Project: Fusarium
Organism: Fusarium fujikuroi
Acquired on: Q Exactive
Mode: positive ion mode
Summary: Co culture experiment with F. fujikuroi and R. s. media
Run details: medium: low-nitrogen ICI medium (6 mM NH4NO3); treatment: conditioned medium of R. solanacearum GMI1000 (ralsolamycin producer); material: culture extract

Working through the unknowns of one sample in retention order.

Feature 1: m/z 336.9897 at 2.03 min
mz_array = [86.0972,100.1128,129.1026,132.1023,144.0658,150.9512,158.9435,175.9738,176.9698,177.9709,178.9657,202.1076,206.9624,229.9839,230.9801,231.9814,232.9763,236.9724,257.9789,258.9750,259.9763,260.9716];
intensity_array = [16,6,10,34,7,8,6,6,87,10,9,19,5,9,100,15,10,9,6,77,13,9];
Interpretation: Reads as inorganic or metal-containing ion.

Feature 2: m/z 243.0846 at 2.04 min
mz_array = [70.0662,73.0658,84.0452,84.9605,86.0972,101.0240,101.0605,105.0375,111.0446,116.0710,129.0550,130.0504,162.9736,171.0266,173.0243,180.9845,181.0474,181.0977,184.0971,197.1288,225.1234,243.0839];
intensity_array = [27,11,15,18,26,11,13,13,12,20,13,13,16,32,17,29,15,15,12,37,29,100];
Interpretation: Low-mass fragments fit 129.0550 C6H9O3+, 101.0605 C5H9O2+, 101.0240 C4H5O3+, 84.0452 C4H6NO+, 73.0658 C4H9O+. Commonly read as 84.0452 (glutamate or glutamine fragment), though other structures fit. No formula scored well. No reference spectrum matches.

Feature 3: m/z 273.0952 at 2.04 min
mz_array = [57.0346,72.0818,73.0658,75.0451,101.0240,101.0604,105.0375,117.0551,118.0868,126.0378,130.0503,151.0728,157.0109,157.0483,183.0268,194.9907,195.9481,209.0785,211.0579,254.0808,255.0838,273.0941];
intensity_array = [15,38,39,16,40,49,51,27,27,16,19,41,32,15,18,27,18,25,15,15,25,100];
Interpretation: Low-mass fragments fit 130.0503 C5H8NO3+, 118.0868 C5H12NO2+, 117.0551 C5H9O3+, 101.0604 C5H9O2+, 101.0240 C4H5O3+, 75.0451 C3H7O2+, 73.0658 C4H9O+. No formula scored well. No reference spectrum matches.

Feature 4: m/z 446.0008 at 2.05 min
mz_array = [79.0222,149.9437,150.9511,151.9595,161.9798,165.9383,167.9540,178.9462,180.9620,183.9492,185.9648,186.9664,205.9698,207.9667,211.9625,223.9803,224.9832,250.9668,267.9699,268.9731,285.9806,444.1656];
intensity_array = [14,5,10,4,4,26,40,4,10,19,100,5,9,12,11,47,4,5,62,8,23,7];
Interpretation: Reads as inorganic or metal-containing ion.

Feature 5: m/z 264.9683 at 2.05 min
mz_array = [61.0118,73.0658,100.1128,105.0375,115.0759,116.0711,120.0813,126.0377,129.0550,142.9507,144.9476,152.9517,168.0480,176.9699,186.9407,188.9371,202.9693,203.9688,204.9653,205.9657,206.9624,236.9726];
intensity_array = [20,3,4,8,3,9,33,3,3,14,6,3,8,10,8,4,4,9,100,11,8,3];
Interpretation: No formula scored well. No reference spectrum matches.

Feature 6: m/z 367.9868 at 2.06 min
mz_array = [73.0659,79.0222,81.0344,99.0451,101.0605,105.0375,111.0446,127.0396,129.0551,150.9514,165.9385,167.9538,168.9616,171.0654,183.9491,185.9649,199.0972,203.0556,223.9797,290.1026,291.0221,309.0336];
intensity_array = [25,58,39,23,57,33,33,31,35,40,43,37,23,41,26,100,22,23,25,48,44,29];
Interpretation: Low-mass fragments fit 129.0551 C6H9O3+, 127.0396 C6H7O3+, 111.0446 C6H7O2+, 101.0605 C5H9O2+, 99.0451 C5H7O2+, 81.0344 C5H5O+. Formula candidates: C9H12N3O7P2S+ (score 0.08, explains 86%). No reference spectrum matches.

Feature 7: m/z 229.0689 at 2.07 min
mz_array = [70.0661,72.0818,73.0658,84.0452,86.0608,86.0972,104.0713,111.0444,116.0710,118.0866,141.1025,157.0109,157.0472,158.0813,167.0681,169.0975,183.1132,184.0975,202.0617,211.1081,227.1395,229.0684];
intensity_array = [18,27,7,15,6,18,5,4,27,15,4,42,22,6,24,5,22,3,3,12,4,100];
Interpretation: Low-mass fragments fit 86.0608 C4H8NO+, 84.0452 C4H6NO+, 73.0658 C4H9O+. Commonly read as 84.0452 (glutamate or glutamine fragment), though other structures fit. No formula scored well. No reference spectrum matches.

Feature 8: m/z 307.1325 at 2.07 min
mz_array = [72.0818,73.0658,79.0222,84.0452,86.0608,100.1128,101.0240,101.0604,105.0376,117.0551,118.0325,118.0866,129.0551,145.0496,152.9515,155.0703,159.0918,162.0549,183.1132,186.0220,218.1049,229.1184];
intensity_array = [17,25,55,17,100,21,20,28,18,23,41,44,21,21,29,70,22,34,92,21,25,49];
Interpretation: Low-mass fragments fit 159.0918 C10H11N2+, 129.0551 C6H9O3+, 118.0866 C5H12NO2+, 117.0551 C5H9O3+, 101.0604 C5H9O2+, 101.0240 C4H5O3+, 100.1128 C6H14N+, 86.0608 C4H8NO+, 84.0452 C4H6NO+, 73.0658 C4H9O+, 72.0818 C4H10N+. Commonly read as 159.0918 (tryptophan immonium), 84.0452 (glutamate or glutamine fragment), though other structures fit. Formula candidates: C12H23N2O5S+ (score 0.17, explains 92%). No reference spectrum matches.

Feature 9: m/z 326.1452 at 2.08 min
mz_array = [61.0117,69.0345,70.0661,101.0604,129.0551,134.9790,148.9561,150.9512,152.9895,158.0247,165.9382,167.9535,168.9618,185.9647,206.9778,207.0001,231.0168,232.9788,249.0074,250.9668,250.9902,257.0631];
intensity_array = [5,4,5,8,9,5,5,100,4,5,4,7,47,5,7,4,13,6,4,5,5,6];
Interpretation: Composition C12H24NO9+; not identified further. This scan alone may not settle the call. Much of the strong signal is not assigned to this ion.

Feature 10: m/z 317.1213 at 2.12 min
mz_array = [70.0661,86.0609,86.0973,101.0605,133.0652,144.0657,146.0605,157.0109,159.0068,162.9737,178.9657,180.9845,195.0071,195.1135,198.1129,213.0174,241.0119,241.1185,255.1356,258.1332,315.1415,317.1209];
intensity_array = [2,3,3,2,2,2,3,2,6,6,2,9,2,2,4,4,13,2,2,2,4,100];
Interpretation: Low-mass fragments fit 144.0657 C6H10NO3+, 101.0605 C5H9O2+, 86.0973 C5H12N+, 86.0609 C4H8NO+, 70.0661 C4H8N+. Commonly read as 86.0973 (leucine or isoleucine immonium), though other structures fit. No formula scored well. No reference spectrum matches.

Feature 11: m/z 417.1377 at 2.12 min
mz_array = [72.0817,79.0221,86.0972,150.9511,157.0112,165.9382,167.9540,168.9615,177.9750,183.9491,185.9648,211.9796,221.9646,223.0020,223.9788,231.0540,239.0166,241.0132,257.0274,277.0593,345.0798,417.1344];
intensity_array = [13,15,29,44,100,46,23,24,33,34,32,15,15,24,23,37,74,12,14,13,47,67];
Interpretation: Low-mass fragments fit 86.0972 C5H12N+, 72.0817 C4H10N+. Commonly read as 86.0972 (leucine or isoleucine immonium), though other structures fit. No formula scored well. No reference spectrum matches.

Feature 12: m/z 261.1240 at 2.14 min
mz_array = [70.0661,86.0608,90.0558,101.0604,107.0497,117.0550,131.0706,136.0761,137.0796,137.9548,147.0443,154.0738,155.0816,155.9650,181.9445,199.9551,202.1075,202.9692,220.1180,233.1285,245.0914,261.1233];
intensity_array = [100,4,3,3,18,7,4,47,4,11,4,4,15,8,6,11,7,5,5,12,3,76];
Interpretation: Likely cyclo(tyrosyl-prolyl), O=C1NC(Cc2ccc(O)cc2)C(=O)N2CCCC12 or a close isomer (C14H16N2O3, [M+H]+). This scan alone may not settle the call.
Annotated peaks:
- 70.0661 = C4H8N+ loss of C10H9NO3
- 86.0608 = C4H8NO+ loss of C10H9NO2
- 107.0497 = C7H7O+ loss of C7H10N2O2
- 117.0550 = C5H9O3+ loss of C9H8N2
- 136.0761 = C8H10NO+ loss of C6H7NO2
- 155.0816 = C7H11N2O2+ loss of C7H6O
- 233.1285 = C13H17N2O2+ loss of CO
- 261.1233 = precursor
Candidates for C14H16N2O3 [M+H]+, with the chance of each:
- cyclo(tyrosyl-prolyl), O=C1NC(Cc2ccc(O)cc2)C(=O)N2CCCC12: 85%
- not listed: 15%

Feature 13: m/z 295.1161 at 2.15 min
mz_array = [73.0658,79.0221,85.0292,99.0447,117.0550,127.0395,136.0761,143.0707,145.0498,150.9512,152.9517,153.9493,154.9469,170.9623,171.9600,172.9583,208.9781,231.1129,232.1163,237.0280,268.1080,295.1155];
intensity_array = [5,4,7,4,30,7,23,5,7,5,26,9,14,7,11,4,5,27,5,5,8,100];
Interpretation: Low-mass fragments fit 143.0707 C7H11O3+, 136.0761 C8H10NO+, 127.0395 C6H7O3+, 117.0550 C5H9O3+, 99.0447 C5H7O2+, 85.0292 C4H5O2+, 73.0658 C4H9O+. Commonly read as 136.0761 (tyrosine immonium), though other structures fit. No formula scored well. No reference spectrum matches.

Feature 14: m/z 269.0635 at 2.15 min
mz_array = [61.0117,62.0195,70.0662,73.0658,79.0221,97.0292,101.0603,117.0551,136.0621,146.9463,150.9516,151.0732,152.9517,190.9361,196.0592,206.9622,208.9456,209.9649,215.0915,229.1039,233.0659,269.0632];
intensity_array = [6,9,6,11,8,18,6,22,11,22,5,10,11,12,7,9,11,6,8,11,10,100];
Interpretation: Low-mass fragments fit 136.0621 C5H6N5+, 117.0551 C5H9O3+, 101.0603 C5H9O2+, 97.0292 C5H5O2+. Commonly read as 136.0621 (protonated adenine), though other structures fit. No formula scored well. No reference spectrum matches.

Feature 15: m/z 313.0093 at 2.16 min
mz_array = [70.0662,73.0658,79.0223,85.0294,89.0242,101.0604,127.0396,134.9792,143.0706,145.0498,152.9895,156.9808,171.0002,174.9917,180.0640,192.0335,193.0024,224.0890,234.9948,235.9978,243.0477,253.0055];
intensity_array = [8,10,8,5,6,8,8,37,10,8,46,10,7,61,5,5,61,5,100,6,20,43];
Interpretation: Low-mass fragments fit 101.0604 C5H9O2+, 89.0242 C3H5O3+, 85.0294 C4H5O2+, 73.0658 C4H9O+. No formula scored well. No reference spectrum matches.

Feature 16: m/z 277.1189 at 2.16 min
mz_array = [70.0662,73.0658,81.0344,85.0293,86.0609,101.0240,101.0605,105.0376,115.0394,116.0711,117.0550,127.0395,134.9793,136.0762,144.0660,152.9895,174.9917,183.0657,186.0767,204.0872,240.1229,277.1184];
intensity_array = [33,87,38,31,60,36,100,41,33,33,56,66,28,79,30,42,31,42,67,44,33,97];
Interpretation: Low-mass fragments fit 144.0660 C6H10NO3+, 136.0762 C8H10NO+, 127.0395 C6H7O3+, 117.0550 C5H9O3+, 116.0711 C5H10NO2+, 115.0394 C5H7O3+, 101.0605 C5H9O2+, 101.0240 C4H5O3+, 86.0609 C4H8NO+, 85.0293 C4H5O2+, 81.0344 C5H5O+. Commonly read as 136.0762 (tyrosine immonium), though other structures fit. No formula scored well. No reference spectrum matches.

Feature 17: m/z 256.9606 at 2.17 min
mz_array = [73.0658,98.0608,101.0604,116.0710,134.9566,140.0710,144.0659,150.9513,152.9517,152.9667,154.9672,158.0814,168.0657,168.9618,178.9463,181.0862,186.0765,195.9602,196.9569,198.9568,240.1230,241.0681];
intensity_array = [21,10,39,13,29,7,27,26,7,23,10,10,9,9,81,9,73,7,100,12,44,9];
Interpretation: Reads as inorganic or metal-containing ion. This scan alone may not settle the call.

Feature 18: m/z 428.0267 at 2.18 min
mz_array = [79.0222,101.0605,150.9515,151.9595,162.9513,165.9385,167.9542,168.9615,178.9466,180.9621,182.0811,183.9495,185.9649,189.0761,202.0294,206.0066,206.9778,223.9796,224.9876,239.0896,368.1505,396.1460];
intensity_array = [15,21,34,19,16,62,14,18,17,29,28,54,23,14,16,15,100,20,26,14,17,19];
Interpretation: Reads as inorganic or metal-containing ion.

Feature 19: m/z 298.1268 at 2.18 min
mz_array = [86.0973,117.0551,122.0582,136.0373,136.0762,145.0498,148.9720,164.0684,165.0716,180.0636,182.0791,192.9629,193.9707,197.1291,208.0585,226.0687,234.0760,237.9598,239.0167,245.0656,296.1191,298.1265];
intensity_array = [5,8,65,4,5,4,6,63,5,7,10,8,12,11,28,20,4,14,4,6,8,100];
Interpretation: Low-mass fragments fit 136.0762 C8H10NO+, 117.0551 C5H9O3+, 86.0973 C5H12N+. No formula scored well. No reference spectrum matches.

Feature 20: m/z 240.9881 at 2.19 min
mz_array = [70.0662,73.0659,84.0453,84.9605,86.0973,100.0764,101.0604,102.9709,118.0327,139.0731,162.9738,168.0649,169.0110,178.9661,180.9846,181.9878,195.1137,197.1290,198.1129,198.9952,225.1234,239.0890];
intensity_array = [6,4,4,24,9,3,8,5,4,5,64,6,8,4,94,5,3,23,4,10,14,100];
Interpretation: No formula scored well. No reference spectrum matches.

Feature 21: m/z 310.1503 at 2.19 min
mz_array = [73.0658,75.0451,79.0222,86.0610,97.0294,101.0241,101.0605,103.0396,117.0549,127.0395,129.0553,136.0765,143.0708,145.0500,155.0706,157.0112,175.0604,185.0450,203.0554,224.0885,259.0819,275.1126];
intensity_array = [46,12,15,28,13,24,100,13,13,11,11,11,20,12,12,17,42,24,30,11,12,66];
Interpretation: Tentative composition C12H24NO8+.
Annotated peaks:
- 73.0658 = C4H9O+
- 75.0451 = C3H7O2+
- 97.0294 = C5H5O2+
- 101.0241 = C4H5O3+
- 101.0605 = C5H9O2+
- 103.0396 = C4H7O3+
- 117.0549 = C5H9O3+ loss of C7H15NO5
- 127.0395 = C6H7O3+ loss of C6H17NO5
- 129.0553 = C6H9O3+ loss of C6H15NO5
- 143.0708 = C7H11O3+ loss of C5H13NO5
- 145.0500 = C6H9O4+ loss of C6H15NO4
- 155.0706 = C8H11O3+ loss of C4H13NO5
- 175.0604 = C7H11O5+ loss of C5H13NO3
- 275.1126 = C12H19O7+ loss of H2O + NH3

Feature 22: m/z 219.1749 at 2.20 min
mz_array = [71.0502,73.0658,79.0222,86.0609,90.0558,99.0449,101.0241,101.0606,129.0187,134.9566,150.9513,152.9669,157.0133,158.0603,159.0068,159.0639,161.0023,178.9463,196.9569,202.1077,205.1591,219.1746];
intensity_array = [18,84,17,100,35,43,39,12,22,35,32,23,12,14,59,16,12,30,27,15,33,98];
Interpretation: Tentative composition C15H23O+. This scan alone may not settle the call. Much of the strong signal is not assigned to this ion.
